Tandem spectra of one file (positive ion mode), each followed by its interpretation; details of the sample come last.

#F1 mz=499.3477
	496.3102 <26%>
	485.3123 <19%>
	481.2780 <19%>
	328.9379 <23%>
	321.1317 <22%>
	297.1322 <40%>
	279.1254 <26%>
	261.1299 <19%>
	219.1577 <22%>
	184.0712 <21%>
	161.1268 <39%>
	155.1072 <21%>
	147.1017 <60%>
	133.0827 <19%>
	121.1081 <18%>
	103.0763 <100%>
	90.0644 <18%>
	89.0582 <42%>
Fragments with one fitting formula: 155.1072 C9H15O2+, 147.1017 C7H15O3+. No confident formula. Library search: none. Observed at 288 s.

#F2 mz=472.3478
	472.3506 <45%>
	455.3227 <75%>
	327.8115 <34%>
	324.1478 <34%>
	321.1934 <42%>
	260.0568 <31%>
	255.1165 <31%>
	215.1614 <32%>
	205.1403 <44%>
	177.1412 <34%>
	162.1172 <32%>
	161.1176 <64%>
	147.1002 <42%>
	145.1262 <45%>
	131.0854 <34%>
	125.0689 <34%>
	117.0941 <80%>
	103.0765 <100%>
Fragments with one fitting formula: 161.1176 C8H17O3+, 131.0854 C10H11+. No confident formula. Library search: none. Observed at 282 s.

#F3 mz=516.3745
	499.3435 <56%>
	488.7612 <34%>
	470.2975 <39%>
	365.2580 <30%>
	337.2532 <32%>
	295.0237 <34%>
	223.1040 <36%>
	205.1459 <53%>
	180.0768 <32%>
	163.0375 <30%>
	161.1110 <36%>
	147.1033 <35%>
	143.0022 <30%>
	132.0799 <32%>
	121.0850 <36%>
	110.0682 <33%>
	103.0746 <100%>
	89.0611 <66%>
Tentative composition C24H54NO10+. This spectrum alone may not be enough to confirm it. Observed at 290 s.

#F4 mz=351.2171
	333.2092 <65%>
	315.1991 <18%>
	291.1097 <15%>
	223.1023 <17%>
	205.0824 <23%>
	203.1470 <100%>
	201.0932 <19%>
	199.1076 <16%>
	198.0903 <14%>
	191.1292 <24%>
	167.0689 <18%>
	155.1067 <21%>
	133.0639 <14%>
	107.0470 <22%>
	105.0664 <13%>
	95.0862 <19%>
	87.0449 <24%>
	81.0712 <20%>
Tentative composition C20H31O5+. Observed at 288 s.

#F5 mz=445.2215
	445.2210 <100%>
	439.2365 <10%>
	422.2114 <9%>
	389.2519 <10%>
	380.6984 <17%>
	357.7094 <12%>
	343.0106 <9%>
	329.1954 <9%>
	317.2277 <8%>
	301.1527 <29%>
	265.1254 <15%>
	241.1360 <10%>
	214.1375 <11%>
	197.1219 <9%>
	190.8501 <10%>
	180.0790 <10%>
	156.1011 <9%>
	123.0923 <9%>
Fragments with one fitting formula: 123.0923 C7H11N2+. No confident formula. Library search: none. Observed at 289 s.

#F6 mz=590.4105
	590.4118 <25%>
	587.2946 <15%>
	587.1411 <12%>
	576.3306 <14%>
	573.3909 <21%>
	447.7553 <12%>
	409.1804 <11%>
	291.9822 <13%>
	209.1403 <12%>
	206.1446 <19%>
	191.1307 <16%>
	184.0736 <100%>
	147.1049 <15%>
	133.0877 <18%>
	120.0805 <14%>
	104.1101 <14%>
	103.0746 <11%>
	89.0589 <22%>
Fragments with one fitting formula: 120.0805 C8H10N+. No confident formula. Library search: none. Observed at 279 s.

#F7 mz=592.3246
	592.3276 <32%> <C28H51NO10P+ (precursor)>
	590.3151 <14%>
	589.9493 <9%>
	584.0857 <5%>
	578.3378 <8%>
	577.1421 <5%>
	576.3276 <12%>
	575.3291 <6%>
	574.3141 <16%> <C28H49NO9P+ loss of H2O>
	572.2944 <7%>
	557.2933 <6%>
	556.3000 <9%>
	398.0663 <5%>
	184.1087 <5%>
	184.0729 <100%> <C5H15NO4P+>
	125.0006 <25%> <C2H6O4P+>
	104.1065 <36%> <C5H14NO+>
	86.0971 <10%> <C5H12N+>
Ion C28H51NO10P+, likely [M+H]+ of C28H50NO10P; structure open. Observed at 290 s.
Ranked candidates for C28H50NO10P [M+H]+: 2-(prostaglandin H2)-glycero-3-phosphocholine, CCCCCC(O)C=CC1C2CC(OO2)C1CC=CCCCC(=O)OC(CO)COP(=O)([O-])OCC[N+](C)(C)C (0.39); 2-(prostaglandin E2)-glycero-3-phosphocholine, CCCCCC(O)C=CC1C(O)CC(=O)C1CC=CCCCC(=O)OC(CO)COP(=O)([O-])OCC[N+](C)(C)C (0.32); something else (0.29)

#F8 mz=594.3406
	592.3235 <26%>
	578.3779 <5%>
	576.3434 <5%>
	575.3113 <5%>
	574.3142 <13%>
	556.3040 <6%>
	547.9196 <6%>
	534.3319 <6%>
	438.6892 <5%>
	353.1682 <7%>
	230.1227 <5%>
	185.1694 <6%>
	185.0970 <5%> <C13H13O+>
	185.0748 <5%>
	184.0742 <100%> <C5H15NO4P+>
	127.0858 <8%>
	104.1069 <15%> <C5H14NO+>
	86.0960 <18%> <C5H12N+>
Tentative composition C28H53NO10P+. Observed at 287 s.

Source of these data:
Source: Homo sapiens
Instrument: maXis 4G
Preparation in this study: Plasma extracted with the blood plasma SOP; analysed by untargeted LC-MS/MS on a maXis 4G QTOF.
Clinical group: healthy
Material: blood plasma
Data set: Nobel twin study blood plasma
